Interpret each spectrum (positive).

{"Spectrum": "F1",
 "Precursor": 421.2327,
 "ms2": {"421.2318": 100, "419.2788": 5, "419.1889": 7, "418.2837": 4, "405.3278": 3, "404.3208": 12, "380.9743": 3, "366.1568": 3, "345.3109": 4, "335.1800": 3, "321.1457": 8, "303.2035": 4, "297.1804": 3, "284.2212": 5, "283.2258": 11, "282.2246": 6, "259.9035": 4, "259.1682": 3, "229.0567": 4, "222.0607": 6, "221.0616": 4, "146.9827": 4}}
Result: Ion formula probably C18H39NaO7P+. RT = 7.7 min

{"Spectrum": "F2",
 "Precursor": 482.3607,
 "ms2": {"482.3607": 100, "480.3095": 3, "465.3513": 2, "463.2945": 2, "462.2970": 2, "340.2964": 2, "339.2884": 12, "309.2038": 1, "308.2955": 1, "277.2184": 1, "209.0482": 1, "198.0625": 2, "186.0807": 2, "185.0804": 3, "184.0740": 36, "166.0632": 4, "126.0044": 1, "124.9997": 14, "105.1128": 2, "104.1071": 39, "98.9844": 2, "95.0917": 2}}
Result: Probably LPC O-16:0, C24H52NO6P, as [M+H]+. RT = 7.8 min.
Peak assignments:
  98.9844 = H4O4P+
  104.1071 = C5H14NO+
  124.9997 = C2H6O4P+
  166.0632 = C5H13NO3P+
  184.0740 = C5H15NO4P+
  339.2884 = C21H39O3+
  482.3607 = C24H53NO6P+ precursor

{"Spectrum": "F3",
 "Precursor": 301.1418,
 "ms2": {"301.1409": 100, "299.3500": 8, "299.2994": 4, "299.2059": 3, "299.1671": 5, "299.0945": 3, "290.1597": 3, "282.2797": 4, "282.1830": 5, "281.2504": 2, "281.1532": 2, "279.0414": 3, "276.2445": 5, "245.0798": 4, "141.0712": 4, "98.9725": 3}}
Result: Ion formula probably C16H22NaO4+. A better scan would help confirm this. RT = 7.8 min

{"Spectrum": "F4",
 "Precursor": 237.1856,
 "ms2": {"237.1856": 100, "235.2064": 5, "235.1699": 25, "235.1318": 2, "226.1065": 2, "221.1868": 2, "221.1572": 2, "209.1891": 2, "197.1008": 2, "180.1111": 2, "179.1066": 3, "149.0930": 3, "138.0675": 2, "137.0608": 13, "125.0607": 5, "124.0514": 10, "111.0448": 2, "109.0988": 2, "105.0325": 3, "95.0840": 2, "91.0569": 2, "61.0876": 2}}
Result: C15H25O2+; most likely C15H24O2 as [M+H]+. No structure assigned. RT = 7.8 min.
Chance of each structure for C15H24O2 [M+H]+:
  0.05 CCCCCCCCCc1cc(=O)cc(C)o1 (in silico)
  0.05 4-methyl-6-nonylpyran-2-one, CCCCCCCCCc1cc(C)cc(=O)o1
  0.90 something else
Peak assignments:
  105.0325 = C7H5O+
  111.0448 = C6H7O2+
  125.0607 = C7H9O2+
  137.0608 = C8H9O2+
  179.1066 = C11H15O2+ (loss of C4H10)
  209.1891 = C14H25O+ (loss of CO)
  237.1856 = C15H25O2+ precursor

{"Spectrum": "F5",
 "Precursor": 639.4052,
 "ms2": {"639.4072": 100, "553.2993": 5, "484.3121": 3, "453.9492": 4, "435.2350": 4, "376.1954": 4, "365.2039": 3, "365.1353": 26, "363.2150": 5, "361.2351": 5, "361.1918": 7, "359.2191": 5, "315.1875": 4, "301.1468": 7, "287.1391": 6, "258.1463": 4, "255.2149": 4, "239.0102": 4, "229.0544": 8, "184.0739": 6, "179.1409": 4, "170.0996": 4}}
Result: Ion formula probably C33H60NaO10+. Another ion of the same compound would help confirm this. RT = 8.0 min

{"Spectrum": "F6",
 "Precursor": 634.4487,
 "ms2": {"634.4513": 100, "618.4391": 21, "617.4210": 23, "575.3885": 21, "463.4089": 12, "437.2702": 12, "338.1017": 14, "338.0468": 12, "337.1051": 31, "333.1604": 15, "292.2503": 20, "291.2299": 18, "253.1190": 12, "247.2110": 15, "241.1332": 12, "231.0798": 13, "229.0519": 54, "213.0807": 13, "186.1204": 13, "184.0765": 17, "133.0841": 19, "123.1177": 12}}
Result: Precursor loses NH3 to 617.4210. Small ions: 123.1177 C9H15+. No confident formula. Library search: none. RT = 8.0 min

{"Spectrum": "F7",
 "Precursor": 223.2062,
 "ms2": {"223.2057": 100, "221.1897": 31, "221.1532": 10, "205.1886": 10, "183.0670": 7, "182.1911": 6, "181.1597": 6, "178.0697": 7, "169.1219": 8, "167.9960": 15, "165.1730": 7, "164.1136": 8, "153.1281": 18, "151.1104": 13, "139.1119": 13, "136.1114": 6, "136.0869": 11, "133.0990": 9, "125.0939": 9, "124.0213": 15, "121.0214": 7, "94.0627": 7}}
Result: Ion formula probably C15H27O+. RT = 8.0 min

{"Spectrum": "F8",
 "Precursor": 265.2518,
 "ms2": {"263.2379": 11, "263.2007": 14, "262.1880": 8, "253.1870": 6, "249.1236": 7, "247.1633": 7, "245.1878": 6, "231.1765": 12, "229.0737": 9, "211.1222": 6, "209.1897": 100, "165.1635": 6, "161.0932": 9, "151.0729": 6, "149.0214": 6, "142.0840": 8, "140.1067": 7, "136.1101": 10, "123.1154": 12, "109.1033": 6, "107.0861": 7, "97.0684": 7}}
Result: Ion formula probably C18H33O+. RT = 8.1 min.
Chance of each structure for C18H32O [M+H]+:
  0.14 CC(C)CCCC(C)C1CCC2C(=O)CCCC21C
  0.06 5-(1-hydroxypropan-2-yl)isolongifolane, CC(CO)C1CCC(C)(C)C23CCC(C2)C(C)(C)C13
  0.05 C=C(C)CC1CCC2C(C1O)C(C)(C)C(C)C2(C)C
  0.04 6,10,14-trimethylpentadeca-9,13-dien-2-one, CC(=O)CCCC(C)CCC=C(C)CCC=C(C)C
  0.71 something else
Peak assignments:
  107.0861 = C8H11+
  165.1635 = C12H21+
  209.1897 = C14H25O+ (loss of C4H8)

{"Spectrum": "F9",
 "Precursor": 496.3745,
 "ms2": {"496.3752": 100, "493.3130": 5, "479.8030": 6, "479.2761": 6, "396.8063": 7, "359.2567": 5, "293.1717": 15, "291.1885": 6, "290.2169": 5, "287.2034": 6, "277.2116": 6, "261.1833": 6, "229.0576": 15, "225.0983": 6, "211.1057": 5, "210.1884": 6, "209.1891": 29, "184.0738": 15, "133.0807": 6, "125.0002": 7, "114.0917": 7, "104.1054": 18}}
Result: C25H55NO6P+; most likely C25H54NO6P as [M+H]+. No structure assigned. RT = 8.2 min

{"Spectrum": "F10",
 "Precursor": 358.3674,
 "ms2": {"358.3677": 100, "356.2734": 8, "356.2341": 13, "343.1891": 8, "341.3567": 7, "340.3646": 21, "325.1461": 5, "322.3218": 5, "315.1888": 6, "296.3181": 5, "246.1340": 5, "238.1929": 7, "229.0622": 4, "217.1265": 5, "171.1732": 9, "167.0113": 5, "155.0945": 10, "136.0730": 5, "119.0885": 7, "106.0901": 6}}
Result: Ion formula C22H48NO2+; adduct and structure open. A better scan would help confirm this. RT = 8.2 min

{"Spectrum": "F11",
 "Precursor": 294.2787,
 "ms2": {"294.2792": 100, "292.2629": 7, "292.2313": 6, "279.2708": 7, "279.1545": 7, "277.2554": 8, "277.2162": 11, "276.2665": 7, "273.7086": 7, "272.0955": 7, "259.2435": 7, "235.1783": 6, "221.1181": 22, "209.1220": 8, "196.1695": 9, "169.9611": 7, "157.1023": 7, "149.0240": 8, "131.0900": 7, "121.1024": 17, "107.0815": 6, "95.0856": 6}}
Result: Ion formula probably C19H36NO+. RT = 8.3 min

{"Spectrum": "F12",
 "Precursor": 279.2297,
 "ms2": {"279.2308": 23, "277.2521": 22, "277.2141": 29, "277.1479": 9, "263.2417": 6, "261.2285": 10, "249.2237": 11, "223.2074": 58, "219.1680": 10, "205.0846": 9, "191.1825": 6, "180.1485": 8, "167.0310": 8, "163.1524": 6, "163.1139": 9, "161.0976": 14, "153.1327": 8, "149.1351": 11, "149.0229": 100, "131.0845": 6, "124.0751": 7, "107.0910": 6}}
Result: Ion formula probably C18H31O2+. A better scan would help confirm this. RT = 8.3 min

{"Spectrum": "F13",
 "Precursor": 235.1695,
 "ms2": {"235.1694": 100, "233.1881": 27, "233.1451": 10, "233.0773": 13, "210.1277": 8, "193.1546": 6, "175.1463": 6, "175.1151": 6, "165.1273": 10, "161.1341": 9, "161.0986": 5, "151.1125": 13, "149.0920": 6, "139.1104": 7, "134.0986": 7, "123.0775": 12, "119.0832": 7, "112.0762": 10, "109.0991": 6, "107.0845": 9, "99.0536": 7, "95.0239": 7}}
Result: Ion formula C15H23O2+; adduct and structure open. RT = 8.3 min

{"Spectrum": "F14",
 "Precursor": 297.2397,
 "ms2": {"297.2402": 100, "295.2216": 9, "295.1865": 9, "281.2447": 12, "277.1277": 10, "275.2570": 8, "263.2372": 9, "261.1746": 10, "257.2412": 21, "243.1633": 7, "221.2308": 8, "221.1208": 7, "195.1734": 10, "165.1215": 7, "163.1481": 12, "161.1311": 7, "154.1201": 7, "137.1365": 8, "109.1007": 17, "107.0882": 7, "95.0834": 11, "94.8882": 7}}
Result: No confident formula. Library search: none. RT = 8.3 min

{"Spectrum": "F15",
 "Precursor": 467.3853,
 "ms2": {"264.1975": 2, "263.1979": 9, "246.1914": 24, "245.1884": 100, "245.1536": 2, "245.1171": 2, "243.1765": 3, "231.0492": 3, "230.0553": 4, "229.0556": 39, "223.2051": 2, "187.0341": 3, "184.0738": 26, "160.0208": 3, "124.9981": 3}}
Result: Ion formula probably C30H52NaO2+. A better scan would help confirm this. RT = 8.4 min.
Peak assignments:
  245.1884 = C15H26NaO+
  263.1979 = C15H28NaO2+

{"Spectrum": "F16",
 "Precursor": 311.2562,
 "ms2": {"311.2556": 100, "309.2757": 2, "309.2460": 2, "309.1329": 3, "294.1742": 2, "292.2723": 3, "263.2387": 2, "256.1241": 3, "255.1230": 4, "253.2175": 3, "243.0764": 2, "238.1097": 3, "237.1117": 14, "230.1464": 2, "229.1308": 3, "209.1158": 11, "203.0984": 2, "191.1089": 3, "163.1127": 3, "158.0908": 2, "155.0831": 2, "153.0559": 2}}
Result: No confident formula. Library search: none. RT = 8.6 min

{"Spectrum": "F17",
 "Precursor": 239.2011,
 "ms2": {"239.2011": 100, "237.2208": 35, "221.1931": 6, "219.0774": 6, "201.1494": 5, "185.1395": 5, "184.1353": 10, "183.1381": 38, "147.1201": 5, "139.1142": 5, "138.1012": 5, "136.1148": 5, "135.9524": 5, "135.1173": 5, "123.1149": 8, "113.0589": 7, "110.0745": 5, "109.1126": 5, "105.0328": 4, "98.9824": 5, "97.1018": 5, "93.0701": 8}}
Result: Ion formula C15H27O2+; adduct and structure open. RT = 8.6 min

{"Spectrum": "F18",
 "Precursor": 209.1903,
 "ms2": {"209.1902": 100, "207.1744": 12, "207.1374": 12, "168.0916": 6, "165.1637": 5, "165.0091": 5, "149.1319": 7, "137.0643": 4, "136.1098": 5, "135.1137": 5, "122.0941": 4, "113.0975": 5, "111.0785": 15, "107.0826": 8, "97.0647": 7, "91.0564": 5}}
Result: Ion formula probably C14H25O+. RT = 8.6 min

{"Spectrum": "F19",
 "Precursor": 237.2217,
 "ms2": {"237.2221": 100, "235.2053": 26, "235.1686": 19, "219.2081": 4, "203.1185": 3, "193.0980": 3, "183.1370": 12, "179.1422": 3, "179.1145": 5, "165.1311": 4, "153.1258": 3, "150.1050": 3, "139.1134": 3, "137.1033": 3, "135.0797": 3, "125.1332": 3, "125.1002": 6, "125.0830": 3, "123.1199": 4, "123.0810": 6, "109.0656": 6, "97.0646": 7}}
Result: Ion formula probably C16H29O+. RT = 8.7 min

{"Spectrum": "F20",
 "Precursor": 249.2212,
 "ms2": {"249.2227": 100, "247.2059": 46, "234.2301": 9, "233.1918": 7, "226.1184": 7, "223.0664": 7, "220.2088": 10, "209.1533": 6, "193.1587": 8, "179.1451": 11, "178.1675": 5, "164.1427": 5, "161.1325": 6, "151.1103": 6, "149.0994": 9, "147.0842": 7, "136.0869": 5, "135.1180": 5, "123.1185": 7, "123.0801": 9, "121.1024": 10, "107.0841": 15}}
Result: Ion formula C17H29O+; adduct and structure open. RT = 8.8 min

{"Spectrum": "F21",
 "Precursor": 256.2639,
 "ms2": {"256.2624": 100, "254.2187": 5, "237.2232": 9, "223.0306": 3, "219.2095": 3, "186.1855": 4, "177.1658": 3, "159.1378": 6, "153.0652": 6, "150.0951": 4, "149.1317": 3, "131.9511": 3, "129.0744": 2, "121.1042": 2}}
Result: Ion formula probably C16H34NO+. A better scan would help confirm this. RT = 9.0 min

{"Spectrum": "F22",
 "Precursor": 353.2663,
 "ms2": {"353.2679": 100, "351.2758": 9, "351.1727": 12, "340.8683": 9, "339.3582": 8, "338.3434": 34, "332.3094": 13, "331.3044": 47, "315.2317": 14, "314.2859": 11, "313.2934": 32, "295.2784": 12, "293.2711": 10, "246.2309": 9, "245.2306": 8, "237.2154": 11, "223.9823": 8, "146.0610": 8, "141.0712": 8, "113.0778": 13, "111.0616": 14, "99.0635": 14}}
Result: Small ions: 141.0712 C11H9+. No confident formula. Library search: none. RT = 9.1 min

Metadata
Organism: Tunicata
Mass spectrometer: Bruker Maxis qTOF
Study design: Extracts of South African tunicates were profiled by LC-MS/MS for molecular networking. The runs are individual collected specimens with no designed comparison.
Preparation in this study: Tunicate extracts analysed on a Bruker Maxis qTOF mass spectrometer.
Sample: method: Bruker Maxis qTOF; setting: South Africa marine collection; material: tunicate extract
Title: South African Tunicate Collection
